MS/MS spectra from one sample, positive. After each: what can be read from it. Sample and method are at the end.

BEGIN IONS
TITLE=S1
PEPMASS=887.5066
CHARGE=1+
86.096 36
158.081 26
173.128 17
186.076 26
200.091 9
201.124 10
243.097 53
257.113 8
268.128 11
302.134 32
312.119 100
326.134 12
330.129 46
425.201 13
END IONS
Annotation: Fragments with one fitting formula: 173.128 C8H17N2O2+, 158.081 C7H12NO3+, 86.096 C5H12N+. No formula scored well. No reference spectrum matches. It comes off at 13.2 min.

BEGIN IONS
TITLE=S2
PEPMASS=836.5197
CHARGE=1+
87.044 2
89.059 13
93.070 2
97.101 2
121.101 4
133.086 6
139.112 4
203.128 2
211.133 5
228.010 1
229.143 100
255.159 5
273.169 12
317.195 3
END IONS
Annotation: Likely formula C38H74O18 ([M+NH4]+, ion C38H78NO18+). It comes off at 12.8 min.
Fragment ions: 89.059 = C4H9O2+ | 133.086 = C6H13O3+ | 139.112 = C9H15O+ | 211.133 = C12H19O3+ | 229.143 = C12H21O4+ | 255.159 = C14H23O4+ | 273.169 = C14H25O5+
Possible structures for C38H74O18 [M+NH4]+ (probability): O=C(O)CCCCCCCCC(=O)OCCOCCOCCOCCOCCOCCOCCOCCOCCOCCOCCOCCOCCOCCO (in silico), p=0.09 | O=C(CCCCCCCCC(=O)OCCOCCOCCOCCOCCOCCOCCO)OCCOCCOCCOCCOCCOCCOCCO (in silico), p=0.04 | other, p=0.87

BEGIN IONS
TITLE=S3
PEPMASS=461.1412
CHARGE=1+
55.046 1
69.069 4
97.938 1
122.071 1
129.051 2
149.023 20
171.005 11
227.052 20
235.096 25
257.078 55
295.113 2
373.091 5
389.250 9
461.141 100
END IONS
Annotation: Likely formula C21H26O10 ([M+Na]+, ion C21H26NaO10+). It comes off at 12.3 min.
Fragment ions: 69.069 = C5H9+ | 129.051 = C4H10NaO3+ | 149.023 = C8H5O3+ | 227.052 = C8H12NaO6+ | 235.096 = C13H15O4+ | 257.078 = C13H14NaO4+ | 373.091 = C19H17O8+ | 461.141 = C21H26NaO10+ precursor

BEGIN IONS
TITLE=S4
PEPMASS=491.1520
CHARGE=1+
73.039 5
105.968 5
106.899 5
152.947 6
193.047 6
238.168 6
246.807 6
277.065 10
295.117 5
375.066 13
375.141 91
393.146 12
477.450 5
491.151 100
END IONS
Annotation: Ion formula probably C22H28NaO11+. A better scan would help confirm this. It comes off at 12.2 min.
Fragment ions: 193.047 = C8H10NaO4+ | 295.117 = C15H19O6+ | 375.141 = C18H24NaO7+ | 491.151 = C22H28NaO11+ precursor

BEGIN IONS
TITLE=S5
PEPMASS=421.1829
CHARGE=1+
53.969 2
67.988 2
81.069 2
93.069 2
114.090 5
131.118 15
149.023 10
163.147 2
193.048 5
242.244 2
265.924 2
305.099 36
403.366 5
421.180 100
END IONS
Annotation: Ion formula probably C20H30NaO8+. It comes off at 12.3 min.
Fragment ions: 81.069 = C6H9+ | 93.069 = C7H9+ | 149.023 = C8H5O3+ | 305.099 = C14H18NaO6+ | 421.180 = C20H30NaO8+ precursor

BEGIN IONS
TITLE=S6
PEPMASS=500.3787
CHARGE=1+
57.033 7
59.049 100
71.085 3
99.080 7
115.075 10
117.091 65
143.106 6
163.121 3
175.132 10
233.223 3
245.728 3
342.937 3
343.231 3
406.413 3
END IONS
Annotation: [M+NH4]+ of C24H50O9, probably PPG (8), CC(O)COC(C)COC(C)COC(C)COC(C)COC(C)COC(C)COC(C)CO. Likely class: Organooxygen compounds. It comes off at 12.7 min.
Fragment ions: 57.033 = C3H5O+ | 59.049 = C3H7O+ | 99.080 = C6H11O+ | 115.075 = C6H11O2+ | 117.091 = C6H13O2+ | 143.106 = C8H15O2+ | 175.132 = C9H19O3+
Possible structures for C24H50O9 [M+NH4]+ (probability): PPG (8), CC(O)COC(C)COC(C)COC(C)COC(C)COC(C)COC(C)COC(C)CO, p=0.71 | CC(O)COC(C)COC(C)COC(C)COCC(C)OCC(C)OCC(C)OCC(C)O, p=0.06 | other, p=0.23

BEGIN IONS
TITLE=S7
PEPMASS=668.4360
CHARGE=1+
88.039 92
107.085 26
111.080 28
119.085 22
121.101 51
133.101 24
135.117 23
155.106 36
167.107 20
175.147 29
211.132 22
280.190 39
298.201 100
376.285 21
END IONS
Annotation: Ion formula probably C36H62NO10+. It comes off at 12.4 min.
Fragment ions: 88.039 = C3H6NO2+ | 107.085 = C8H11+ | 111.080 = C7H11O+ | 119.085 = C9H11+ | 121.101 = C9H13+ | 133.101 = C10H13+ | 135.117 = C10H15+ | 155.106 = C9H15O2+ | 167.107 = C10H15O2+ | 175.147 = C13H19+ | 211.132 = C12H19O3+ | 280.190 = C16H26NO3+ | 298.201 = C16H28NO4+

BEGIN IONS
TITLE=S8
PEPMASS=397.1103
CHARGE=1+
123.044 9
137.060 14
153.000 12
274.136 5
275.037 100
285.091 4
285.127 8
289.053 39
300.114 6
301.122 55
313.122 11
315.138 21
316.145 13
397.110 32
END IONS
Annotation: Likely formula C22H20O5S ([M+H]+, ion C22H21O5S+). It comes off at 13.9 min.
Fragment ions: 123.044 = C7H7O2+ | 137.060 = C8H9O2+ | 153.000 = C7H5O2S+ | 275.037 = C14H11O4S+ | 285.091 = C20H13O2+ | 285.127 = C21H17O+ | 289.053 = C15H13O4S+ | 301.122 = C21H17O2+ | 313.122 = C22H17O2+ | 315.138 = C22H19O2+ | 316.145 = C22H20O2+• | 397.110 = C22H21O5S+ precursor

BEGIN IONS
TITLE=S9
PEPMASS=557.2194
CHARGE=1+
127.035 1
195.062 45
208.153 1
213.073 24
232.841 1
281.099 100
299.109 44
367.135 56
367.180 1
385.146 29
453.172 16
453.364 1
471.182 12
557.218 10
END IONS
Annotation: [M+Na]+ of C24H38O13, probably CC(O)CC(=O)OC(C)CC(=O)OC(C)CC(=O)OC(C)CC(=O)OC(C)CC(=O)OC(C)CC(=O)O. It comes off at 13.2 min.
Fragment ions: 195.062 = C8H12NaO4+ | 213.073 = C8H14NaO5+ | 281.099 = C12H18NaO6+ | 299.109 = C12H20NaO7+ | 367.135 = C16H24NaO8+ | 385.146 = C16H26NaO9+ | 453.172 = C20H30NaO10+ | 471.182 = C20H32NaO11+ | 557.218 = C24H38NaO13+ precursor
Possible structures for C24H38O13 [M+Na]+ (probability): CC(O)CC(=O)OC(C)CC(=O)OC(C)CC(=O)OC(C)CC(=O)OC(C)CC(=O)OC(C)CC(=O)O, p=0.79 | other, p=0.21

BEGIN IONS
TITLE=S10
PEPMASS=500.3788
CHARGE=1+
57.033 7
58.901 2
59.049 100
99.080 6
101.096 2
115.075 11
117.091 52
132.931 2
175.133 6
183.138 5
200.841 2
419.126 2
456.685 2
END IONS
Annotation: [M+NH4]+ of C24H50O9, probably PPG (8), CC(O)COC(C)COC(C)COC(C)COC(C)COC(C)COC(C)COC(C)CO. It comes off at 13.0 min.
Fragment ions: 57.033 = C3H5O+ | 59.049 = C3H7O+ | 99.080 = C6H11O+ | 115.075 = C6H11O2+ | 117.091 = C6H13O2+ | 175.133 = C9H19O3+ | 183.138 = C11H19O2+
Possible structures for C24H50O9 [M+NH4]+ (probability): PPG (8), CC(O)COC(C)COC(C)COC(C)COC(C)COC(C)COC(C)COC(C)CO, p=0.72 | CC(O)COC(C)COC(C)COC(C)COCC(C)OCC(C)OCC(C)OCC(C)O, p=0.06 | other, p=0.22

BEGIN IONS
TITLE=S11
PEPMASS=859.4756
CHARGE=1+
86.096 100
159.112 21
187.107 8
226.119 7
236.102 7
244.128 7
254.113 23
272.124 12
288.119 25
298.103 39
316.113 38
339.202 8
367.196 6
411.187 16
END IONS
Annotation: Ion formula probably C38H67N8O14+. It comes off at 13.5 min.
Fragment ions: 86.096 = C5H12N+ | 159.112 = C7H15N2O2+ | 187.107 = C8H15N2O3+ | 226.119 = C10H16N3O3+ | 236.102 = C11H14N3O3+ | 244.128 = C10H18N3O4+ | 254.113 = C11H16N3O4+ | 298.103 = C12H16N3O6+ | 316.113 = C12H18N3O7+

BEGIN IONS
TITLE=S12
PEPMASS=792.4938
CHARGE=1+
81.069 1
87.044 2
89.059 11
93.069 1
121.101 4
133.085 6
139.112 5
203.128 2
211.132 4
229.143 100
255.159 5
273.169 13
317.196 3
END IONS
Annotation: Likely formula C36H70O17 ([M+NH4]+, ion C36H74NO17+). It comes off at 12.7 min.
Fragment ions: 89.059 = C4H9O2+ | 133.085 = C6H13O3+ | 139.112 = C9H15O+ | 211.132 = C12H19O3+ | 229.143 = C12H21O4+ | 255.159 = C14H23O4+ | 273.169 = C14H25O5+

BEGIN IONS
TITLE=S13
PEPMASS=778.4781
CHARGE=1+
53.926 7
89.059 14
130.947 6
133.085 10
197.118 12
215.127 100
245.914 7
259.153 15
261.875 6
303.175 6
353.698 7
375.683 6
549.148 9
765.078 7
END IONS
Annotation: Ion formula probably C35H72NO17+. Another ion of the same compound would help confirm this. It comes off at 11.8 min.
Fragment ions: 89.059 = C4H9O2+ | 133.085 = C6H13O3+ | 215.127 = C11H19O4+ | 259.153 = C13H23O5+

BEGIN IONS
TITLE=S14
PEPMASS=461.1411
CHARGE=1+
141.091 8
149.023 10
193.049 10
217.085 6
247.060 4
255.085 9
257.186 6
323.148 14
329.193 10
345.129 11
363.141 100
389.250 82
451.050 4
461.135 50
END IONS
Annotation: Likely formula C21H26O10 ([M+Na]+, ion C21H26NaO10+). It comes off at 12.1 min.
Fragment ions: 141.091 = C8H13O2+ | 149.023 = C8H5O3+ | 193.049 = C10H9O4+ | 217.085 = C13H13O3+ | 247.060 = C13H11O5+ | 255.085 = C12H15O6+ | 323.148 = C17H23O6+ | 345.129 = C17H22NaO6+ | 363.141 = C17H24NaO7+

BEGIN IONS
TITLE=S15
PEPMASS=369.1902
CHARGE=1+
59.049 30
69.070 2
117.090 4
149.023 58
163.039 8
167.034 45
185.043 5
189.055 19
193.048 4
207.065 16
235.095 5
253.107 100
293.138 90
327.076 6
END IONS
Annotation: Likely formula C19H28O7 ([M+H]+, ion C19H29O7+). It comes off at 13.2 min.
Fragment ions: 59.049 = C3H7O+ | 149.023 = C8H5O3+ | 163.039 = C9H7O3+ | 167.034 = C8H7O4+ | 189.055 = C11H9O3+ | 193.048 = C10H9O4+ | 207.065 = C11H11O4+ | 235.095 = C13H15O4+ | 253.107 = C13H17O5+ | 293.138 = C16H21O5+

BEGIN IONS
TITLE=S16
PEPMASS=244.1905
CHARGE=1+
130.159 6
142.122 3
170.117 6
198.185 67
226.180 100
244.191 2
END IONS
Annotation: [M+H]+ of C13H25NO3; best candidate, uncertain: 5-(dibutylamino)-5-oxopentanoic acid, CCCCN(CCCC)C(=O)CCCC(=O)O. Likely class: Fatty Acyls. It comes off at 12.7 min.
Fragment ions: 130.159 = C8H20N+ | 170.117 = C9H16NO2+ | 198.185 = C12H24NO+ | 226.180 = C13H24NO2+ | 244.191 = C13H26NO3+ precursor
Possible structures for C13H25NO3 [M+H]+ (probability): 5-(dibutylamino)-5-oxopentanoic acid, CCCCN(CCCC)C(=O)CCCC(=O)O, p=0.52 | 5-[bis(2-methylpropyl)amino]-5-oxopentanoic acid, CC(C)CN(CC(C)C)C(=O)CCCC(=O)O, p=0.05 | other, p=0.43

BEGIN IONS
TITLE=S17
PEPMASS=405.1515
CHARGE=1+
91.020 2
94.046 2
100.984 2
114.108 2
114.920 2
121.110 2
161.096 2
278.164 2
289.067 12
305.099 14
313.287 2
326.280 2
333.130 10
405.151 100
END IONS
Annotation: Likely formula C19H26O8 ([M+Na]+, ion C19H26NaO8+). It comes off at 13.1 min.
Fragment ions: 100.984 = CH2NaO4+ | 161.096 = C11H13O+ | 289.067 = C13H14NaO6+ | 305.099 = C14H18NaO6+ | 333.130 = C16H22NaO6+ | 405.151 = C19H26NaO8+ precursor

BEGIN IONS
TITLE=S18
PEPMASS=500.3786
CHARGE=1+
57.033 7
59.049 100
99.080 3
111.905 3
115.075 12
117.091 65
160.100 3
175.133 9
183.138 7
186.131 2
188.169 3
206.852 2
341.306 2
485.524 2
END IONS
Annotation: [M+NH4]+ of C24H50O9, probably PPG (8), CC(O)COC(C)COC(C)COC(C)COC(C)COC(C)COC(C)COC(C)CO. It comes off at 13.0 min.
Fragment ions: 57.033 = C3H5O+ | 59.049 = C3H7O+ | 115.075 = C6H11O2+ | 117.091 = C6H13O2+ | 175.133 = C9H19O3+ | 183.138 = C11H19O2+
Possible structures for C24H50O9 [M+NH4]+ (probability): PPG (8), CC(O)COC(C)COC(C)COC(C)COC(C)COC(C)COC(C)COC(C)CO, p=0.71 | CC(O)COC(C)COC(C)COC(C)COCC(C)OCC(C)OCC(C)OCC(C)O, p=0.06 | other, p=0.23

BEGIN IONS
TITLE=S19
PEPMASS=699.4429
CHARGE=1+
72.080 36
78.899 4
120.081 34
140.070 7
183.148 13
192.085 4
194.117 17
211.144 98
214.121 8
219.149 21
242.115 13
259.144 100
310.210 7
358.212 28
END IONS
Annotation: Fragments with one fitting formula: 140.070 C7H10NO2+, 120.081 C8H10N+, 72.080 C4H10N+. No formula scored well. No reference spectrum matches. It comes off at 11.8 min.

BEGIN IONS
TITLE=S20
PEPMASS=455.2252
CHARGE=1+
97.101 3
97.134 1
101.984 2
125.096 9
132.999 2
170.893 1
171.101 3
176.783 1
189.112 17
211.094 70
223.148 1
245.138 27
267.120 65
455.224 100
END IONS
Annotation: Ion formula probably C21H36NaO9+. It comes off at 12.9 min.
Fragment ions: 97.101 = C7H13+ | 125.096 = C8H13O+ | 171.101 = C9H15O3+ | 189.112 = C9H17O4+ | 211.094 = C9H16NaO4+ | 245.138 = C12H21O5+ | 267.120 = C12H20NaO5+ | 455.224 = C21H36NaO9+ precursor

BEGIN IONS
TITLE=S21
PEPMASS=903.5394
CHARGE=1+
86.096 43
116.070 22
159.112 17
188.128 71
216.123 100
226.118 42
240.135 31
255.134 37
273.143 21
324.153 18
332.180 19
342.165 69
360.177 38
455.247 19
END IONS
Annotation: Fragments with one fitting formula: 159.112 C7H15N2O2+, 116.070 C5H10NO2+, 86.096 C5H12N+. No formula scored well. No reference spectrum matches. It comes off at 12.1 min.

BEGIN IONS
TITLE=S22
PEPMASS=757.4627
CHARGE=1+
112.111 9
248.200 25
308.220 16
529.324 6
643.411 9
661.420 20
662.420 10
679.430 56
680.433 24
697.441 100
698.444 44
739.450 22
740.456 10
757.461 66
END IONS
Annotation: Ion formula probably C42H65N2O10+. A better scan would help confirm this. It comes off at 13.7 min.
Fragment ions: 112.111 = C7H14N+ | 248.200 = C16H26NO+ | 308.220 = C18H30NO3+ | 529.324 = C30H45N2O6+ | 661.420 = C40H57N2O6+ | 679.430 = C40H59N2O7+ | 697.441 = C40H61N2O8+ | 739.450 = C42H63N2O9+ | 757.461 = C42H65N2O10+ precursor

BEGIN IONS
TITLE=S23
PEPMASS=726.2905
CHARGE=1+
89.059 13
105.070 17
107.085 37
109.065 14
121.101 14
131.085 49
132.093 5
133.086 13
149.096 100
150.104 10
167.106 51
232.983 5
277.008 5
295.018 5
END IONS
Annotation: Fragments with one fitting formula: 167.106 C10H15O2+, 149.096 C10H13O+, 133.086 C6H13O3+, 131.085 C10H11+, 121.101 C9H13+, 109.065 C7H9O+, 107.085 C8H11+, 105.070 C8H9+, 89.059 C4H9O2+. No formula scored well. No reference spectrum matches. It comes off at 13.3 min.

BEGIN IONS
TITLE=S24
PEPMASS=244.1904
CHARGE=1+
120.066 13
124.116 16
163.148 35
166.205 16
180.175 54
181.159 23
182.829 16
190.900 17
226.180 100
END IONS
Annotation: Likely N-Undecanoylglycine, CCCCCCCCCCC(=O)NCC(=O)O or a close isomer (C13H25NO3, [M+H]+). A better scan would help confirm this. It comes off at 11.8 min.
Fragment ions: 163.148 = C12H19+ | 180.175 = C12H22N+ | 226.180 = C13H24NO2+
Possible structures for C13H25NO3 [M+H]+ (probability): N-Undecanoylglycine, CCCCCCCCCCC(=O)NCC(=O)O, p=0.72 | other, p=0.28

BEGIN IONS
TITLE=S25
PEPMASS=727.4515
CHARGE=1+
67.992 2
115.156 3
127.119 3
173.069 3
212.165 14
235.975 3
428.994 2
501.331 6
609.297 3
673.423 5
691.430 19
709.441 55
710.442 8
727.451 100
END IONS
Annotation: Likely formula C41H62N2O9 ([M+H]+, ion C41H63N2O9+). It comes off at 12.3 min.
Fragment ions: 212.165 = C12H22NO2+ | 501.331 = C29H45N2O5+ | 691.430 = C41H59N2O7+ | 709.441 = C41H61N2O8+ | 727.451 = C41H63N2O9+ precursor

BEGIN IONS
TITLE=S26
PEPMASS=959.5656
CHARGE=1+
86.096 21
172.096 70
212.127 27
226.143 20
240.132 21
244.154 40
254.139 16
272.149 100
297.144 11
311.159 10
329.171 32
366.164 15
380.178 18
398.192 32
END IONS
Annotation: Fragments with one fitting formula: 172.096 C8H14NO3+, 86.096 C5H12N+. No formula scored well. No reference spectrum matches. It comes off at 13.8 min.

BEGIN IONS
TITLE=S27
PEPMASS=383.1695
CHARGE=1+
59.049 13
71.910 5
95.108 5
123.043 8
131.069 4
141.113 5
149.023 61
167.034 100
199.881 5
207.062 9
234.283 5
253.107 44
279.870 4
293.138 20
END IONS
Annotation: Likely formula C19H26O8 ([M+H]+, ion C19H27O8+). Likely class: Benzene and substituted derivatives. It comes off at 13.4 min.
Fragment ions: 59.049 = C3H7O+ | 123.043 = C7H7O2+ | 131.069 = C6H11O3+ | 149.023 = C8H5O3+ | 167.034 = C8H7O4+ | 253.107 = C13H17O5+ | 293.138 = C16H21O5+

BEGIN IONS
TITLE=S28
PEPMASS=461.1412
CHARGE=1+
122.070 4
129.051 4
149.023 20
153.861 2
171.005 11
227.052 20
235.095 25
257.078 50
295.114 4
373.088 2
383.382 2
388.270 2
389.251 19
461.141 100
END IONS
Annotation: Likely formula C21H26O10 ([M+Na]+, ion C21H26NaO10+). It comes off at 12.3 min.
Fragment ions: 129.051 = C4H10NaO3+ | 149.023 = C8H5O3+ | 227.052 = C8H12NaO6+ | 235.095 = C13H15O4+ | 257.078 = C13H14NaO4+ | 295.114 = C13H20NaO6+ | 373.088 = C17H18NaO8+ | 461.141 = C21H26NaO10+ precursor

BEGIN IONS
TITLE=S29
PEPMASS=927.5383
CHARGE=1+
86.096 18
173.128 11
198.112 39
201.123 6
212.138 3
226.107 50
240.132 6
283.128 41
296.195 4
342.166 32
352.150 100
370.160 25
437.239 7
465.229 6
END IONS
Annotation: Fragments with one fitting formula: 173.128 C8H17N2O2+, 86.096 C5H12N+. No formula scored well. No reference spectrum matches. It comes off at 13.6 min.

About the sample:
Source given for the study: environmental samples
Instrument: Q Exactive
Preparation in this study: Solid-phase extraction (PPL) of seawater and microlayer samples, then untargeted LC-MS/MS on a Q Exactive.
Extract: solid-phase extraction (PPL)
Setting: seaspray mesocosm
Material: sea surface microlayer
Study: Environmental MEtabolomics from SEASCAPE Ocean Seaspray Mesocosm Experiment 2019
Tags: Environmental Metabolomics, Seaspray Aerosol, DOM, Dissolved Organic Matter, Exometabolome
